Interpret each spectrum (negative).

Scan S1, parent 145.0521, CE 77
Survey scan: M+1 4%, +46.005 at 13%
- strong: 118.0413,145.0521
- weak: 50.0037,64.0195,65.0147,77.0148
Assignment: Ion C7H5N4-, likely [M-H]- of C7H6N4; structure open. A better scan would help confirm this. tR 1.4 min.
Fragment ions: 145.0521 = C7H5N4- precursor; 118.0413 = C6H4N3- (HCN lost); 77.0148 = C4HN2- (C3H4N2 lost); 65.0147 = C3HN2- (C4H4N2 lost); 64.0195 = C4H2N- (C3H3N3 lost); 50.0037 = C3N- (C4H5N3 lost)

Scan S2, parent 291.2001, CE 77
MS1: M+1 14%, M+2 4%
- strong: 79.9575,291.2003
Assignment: Tentative composition C15H31O3S-. tR 1.4 min.
Ranked candidates for C15H32O3S [M-H]-: pentadecane-1-sulfonic acid, CCCCCCCCCCCCCCCS(=O)(=O)O: 0.46; something else: 0.54

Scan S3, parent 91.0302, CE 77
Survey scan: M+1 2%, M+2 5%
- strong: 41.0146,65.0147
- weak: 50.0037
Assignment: Ion C5H3N2-, likely [M-H]- of C5H4N2; structure open. tR 1.4 min.
Fragment ions: 65.0147 = C3HN2- (C2H2 lost); 50.0037 = C3N- (C2H3N lost)

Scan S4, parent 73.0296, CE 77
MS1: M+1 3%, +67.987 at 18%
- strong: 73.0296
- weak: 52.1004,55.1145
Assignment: Ion formula C3H5O2-; adduct and structure open. A better scan would help confirm this. tR 1.3 min.

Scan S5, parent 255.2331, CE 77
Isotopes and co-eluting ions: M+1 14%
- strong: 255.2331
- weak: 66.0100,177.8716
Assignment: Tentative composition C16H31O2-. A better scan would help confirm this. tR 1.3 min.

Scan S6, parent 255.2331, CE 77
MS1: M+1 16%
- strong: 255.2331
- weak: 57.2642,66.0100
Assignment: Ion formula C16H31O2-; adduct and structure open. A better scan would help confirm this. tR 1.5 min.

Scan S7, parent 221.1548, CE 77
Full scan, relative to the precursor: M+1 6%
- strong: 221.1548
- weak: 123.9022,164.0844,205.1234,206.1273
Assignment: Ion formula C14H21O2-; adduct and structure open. May be an in-source fragment. tR 1.4 min.

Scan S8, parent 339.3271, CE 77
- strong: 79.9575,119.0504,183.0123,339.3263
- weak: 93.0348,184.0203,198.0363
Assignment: Tentative composition C22H43O2-. The spectrum may be mixed. tR 1.3 min.

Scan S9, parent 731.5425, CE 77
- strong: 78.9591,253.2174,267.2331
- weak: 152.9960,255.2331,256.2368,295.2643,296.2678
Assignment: [M-H]- of PE 35:1, C40H78NO8P. What was isolated is the M+1 isotope of that ion. The spectrum may be mixed. tR 1.5 min.

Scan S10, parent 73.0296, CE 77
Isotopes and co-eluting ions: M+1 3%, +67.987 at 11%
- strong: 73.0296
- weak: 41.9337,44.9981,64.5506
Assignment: Ion formula C3H5O2-; adduct and structure open. A better scan would help confirm this. tR 1.4 min.

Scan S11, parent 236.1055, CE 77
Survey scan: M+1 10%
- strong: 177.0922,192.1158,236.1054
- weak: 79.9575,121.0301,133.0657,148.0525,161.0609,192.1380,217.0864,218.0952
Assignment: Mass differences fit H2O to 218.0952, CO2 to 192.1158. Formula candidates: C9H19NO4P- (score 0.20, explains 74%). tR 1.4 min.

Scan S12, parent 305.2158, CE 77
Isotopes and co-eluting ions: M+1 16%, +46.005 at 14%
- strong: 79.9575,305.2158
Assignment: [M-H]- of C16H34O3S; a weak lead is 1-Hexadecanesulfonic acid, CCCCCCCCCCCCCCCCS(=O)(=O)O or something close to it. Class: Organic sulfonic acids and derivatives. tR 1.4 min.
Ranked candidates for C16H34O3S [M-H]-: 1-Hexadecanesulfonic acid, CCCCCCCCCCCCCCCCS(=O)(=O)O: 0.65; something else: 0.35

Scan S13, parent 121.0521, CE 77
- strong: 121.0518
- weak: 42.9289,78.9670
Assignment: Ion formula C5H5N4-; adduct and structure open. A better scan would help confirm this. tR 1.4 min.

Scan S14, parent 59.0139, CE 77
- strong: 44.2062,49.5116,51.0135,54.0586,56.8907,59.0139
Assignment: Ion C2H3O2-, likely [M-H]- of C2H4O2; structure open. Some main peaks are unassigned, so the spectrum may be mixed. tR 1.4 min.

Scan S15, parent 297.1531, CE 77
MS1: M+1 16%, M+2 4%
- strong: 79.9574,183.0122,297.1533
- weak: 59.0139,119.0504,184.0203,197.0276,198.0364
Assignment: [M-H]- of C16H26O3S; a weak lead is 4-decan-3-ylbenzenesulfonic acid, CCCCCCCC(CC)c1ccc(S(=O)(=O)O)cc1 or something close to it. tR 1.4 min.
Fragment ions: 297.1533 = C16H25O3S- precursor; 197.0276 = C9H9O3S-; 184.0203 = C8H8O3S-•; 183.0122 = C8H7O3S-; 119.0504 = C8H7O-; 59.0139 = C2H3O2-
Ranked candidates for C16H26O3S [M-H]-: 4-decan-3-ylbenzenesulfonic acid, CCCCCCCC(CC)c1ccc(S(=O)(=O)O)cc1: 0.26; 4-decan-5-ylbenzenesulfonic acid, CCCCCC(CCCC)c1ccc(S(=O)(=O)O)cc1: 0.13; C10-LAS, CCCCCCC(CCC)c1ccc(S(=O)(=O)O)cc1: 0.10; 4-decan-2-ylbenzenesulfonic acid, CCCCCCCCC(C)c1ccc(S(=O)(=O)O)cc1: 0.09; something else: 0.42

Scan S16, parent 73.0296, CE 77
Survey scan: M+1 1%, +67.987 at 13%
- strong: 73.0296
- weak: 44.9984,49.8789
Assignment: Ion formula C3H5O2-; adduct and structure open. A better scan would help confirm this. tR 1.4 min.

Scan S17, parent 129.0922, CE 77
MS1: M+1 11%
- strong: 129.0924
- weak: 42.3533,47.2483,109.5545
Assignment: Ion formula C7H13O2-; adduct and structure open. A better scan would help confirm this. tR 1.4 min.

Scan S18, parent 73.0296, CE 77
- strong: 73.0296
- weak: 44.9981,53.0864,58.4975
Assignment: Ion formula C3H5O2-; adduct and structure open. A better scan would help confirm this. tR 1.5 min.

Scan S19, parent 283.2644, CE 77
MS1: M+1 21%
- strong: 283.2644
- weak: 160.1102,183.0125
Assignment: Ion formula C18H35O2-; adduct and structure open. A better scan would help confirm this. tR 1.3 min.

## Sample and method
Species: Escherichia coli
Instrument: Thermo Orbitrap Exploris 240
Sample metadata: time: 4 h; strain: clinical isolate; material: bacterial cell pellet; dose: 4x MIC
Title: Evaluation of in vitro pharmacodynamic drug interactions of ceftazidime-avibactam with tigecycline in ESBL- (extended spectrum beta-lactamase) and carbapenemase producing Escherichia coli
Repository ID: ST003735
